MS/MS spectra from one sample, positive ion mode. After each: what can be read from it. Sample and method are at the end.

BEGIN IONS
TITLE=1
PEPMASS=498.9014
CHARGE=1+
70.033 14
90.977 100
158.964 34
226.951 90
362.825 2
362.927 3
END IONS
Likely salt cluster ion: C7H3O10F6Na6+. RT = 12.1 min

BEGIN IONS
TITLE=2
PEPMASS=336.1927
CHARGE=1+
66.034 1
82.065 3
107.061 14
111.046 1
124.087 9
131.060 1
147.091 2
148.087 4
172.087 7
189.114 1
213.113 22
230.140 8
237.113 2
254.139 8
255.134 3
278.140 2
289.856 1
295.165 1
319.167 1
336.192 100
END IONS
Likely formula C18H21N7 ([M+H]+, ion C18H22N7+). RT = 12.1 min.
Annotated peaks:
- 336.192: precursor
- 319.167: C18H19N6+ (NH3 lost)
- 278.140: C16H16N5+ (C2H6N2 lost)
- 254.139: C14H16N5+ (C4H6N2 lost)
- 237.113: C14H13N4+ (C4H9N3 lost)
- 230.140: C12H16N5+
- 213.113: C12H13N4+
- 172.087: C10H10N3+
- 148.087: C8H10N3+
- 147.091: C9H11N2+
- 131.060: C8H7N2+
- 124.087: C6H10N3+
- 107.061: C6H7N2+
- 82.065: C5H8N+
- 66.034: C4H4N+

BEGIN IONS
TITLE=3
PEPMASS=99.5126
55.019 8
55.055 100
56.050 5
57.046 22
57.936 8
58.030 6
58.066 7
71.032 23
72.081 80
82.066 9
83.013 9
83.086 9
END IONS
Formula: undetermined. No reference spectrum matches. RT = 12.1 min

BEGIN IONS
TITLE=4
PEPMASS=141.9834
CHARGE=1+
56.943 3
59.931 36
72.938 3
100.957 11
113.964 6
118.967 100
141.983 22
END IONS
Likely inorganic or metal-containing ion. RT = 12.1 min

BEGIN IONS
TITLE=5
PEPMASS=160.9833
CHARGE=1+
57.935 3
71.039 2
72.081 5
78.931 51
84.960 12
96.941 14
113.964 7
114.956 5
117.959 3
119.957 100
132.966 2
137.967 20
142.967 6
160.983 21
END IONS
Likely inorganic or metal-containing ion. RT = 12.1 min

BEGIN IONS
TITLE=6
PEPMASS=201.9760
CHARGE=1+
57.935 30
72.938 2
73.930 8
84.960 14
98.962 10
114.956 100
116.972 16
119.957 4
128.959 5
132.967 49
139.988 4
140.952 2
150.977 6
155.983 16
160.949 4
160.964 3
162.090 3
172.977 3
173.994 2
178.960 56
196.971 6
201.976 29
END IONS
Likely inorganic or metal-containing ion. RT = 12.1 min

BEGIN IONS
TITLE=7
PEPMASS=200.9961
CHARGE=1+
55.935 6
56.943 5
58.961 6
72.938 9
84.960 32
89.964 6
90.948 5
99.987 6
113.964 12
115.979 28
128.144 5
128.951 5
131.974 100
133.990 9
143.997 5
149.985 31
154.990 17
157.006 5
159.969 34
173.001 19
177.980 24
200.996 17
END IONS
Likely inorganic or metal-containing ion. RT = 12.2 min

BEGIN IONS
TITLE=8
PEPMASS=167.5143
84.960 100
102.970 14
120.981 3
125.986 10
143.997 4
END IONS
Likely inorganic or metal-containing ion. RT = 12.3 min

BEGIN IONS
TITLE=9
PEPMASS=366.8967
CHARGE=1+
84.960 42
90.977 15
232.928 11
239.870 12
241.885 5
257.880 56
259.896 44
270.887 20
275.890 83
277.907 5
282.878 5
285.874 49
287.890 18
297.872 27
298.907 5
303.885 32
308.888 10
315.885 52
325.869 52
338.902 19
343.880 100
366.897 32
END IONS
Likely inorganic or metal-containing ion. RT = 12.3 min

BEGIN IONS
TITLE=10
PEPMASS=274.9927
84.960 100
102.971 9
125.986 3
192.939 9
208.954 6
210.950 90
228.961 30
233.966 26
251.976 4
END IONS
Likely inorganic or metal-containing ion. RT = 12.3 min

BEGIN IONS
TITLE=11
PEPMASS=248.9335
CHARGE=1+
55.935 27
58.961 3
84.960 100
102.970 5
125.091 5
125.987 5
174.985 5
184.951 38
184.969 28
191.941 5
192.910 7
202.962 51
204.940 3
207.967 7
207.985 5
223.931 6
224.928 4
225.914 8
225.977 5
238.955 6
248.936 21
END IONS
Likely inorganic or metal-containing ion. RT = 12.3 min

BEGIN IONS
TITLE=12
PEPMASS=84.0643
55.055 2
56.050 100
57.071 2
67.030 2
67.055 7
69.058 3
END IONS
Formula: undetermined. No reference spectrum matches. RT = 12.4 min

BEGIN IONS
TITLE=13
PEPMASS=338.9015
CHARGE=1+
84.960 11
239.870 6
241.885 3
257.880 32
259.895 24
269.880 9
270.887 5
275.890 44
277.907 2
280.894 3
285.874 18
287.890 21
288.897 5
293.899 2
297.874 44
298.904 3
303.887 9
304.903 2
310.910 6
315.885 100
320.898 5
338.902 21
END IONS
Likely inorganic or metal-containing ion. RT = 12.4 min

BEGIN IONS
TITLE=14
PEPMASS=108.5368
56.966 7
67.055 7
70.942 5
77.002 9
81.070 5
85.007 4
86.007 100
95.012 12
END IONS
Formula: undetermined. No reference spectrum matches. RT = 12.4 min

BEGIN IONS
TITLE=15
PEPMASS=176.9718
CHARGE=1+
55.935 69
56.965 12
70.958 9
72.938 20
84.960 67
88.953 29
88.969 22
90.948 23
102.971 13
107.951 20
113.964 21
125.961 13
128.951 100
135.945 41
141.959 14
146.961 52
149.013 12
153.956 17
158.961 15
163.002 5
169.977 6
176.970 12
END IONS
Likely inorganic or metal-containing ion. RT = 12.5 min

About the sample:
MS platform: Q Exactive Plus
Study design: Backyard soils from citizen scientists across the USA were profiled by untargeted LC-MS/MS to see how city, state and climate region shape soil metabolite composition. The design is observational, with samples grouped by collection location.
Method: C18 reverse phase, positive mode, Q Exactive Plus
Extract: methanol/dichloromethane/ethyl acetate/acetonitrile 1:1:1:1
State: OK
Material: backyard soil
Setting: city: McLoud
Study: Universtiy of Oklahoma USA soils 2019
Tags: soil, citizen science
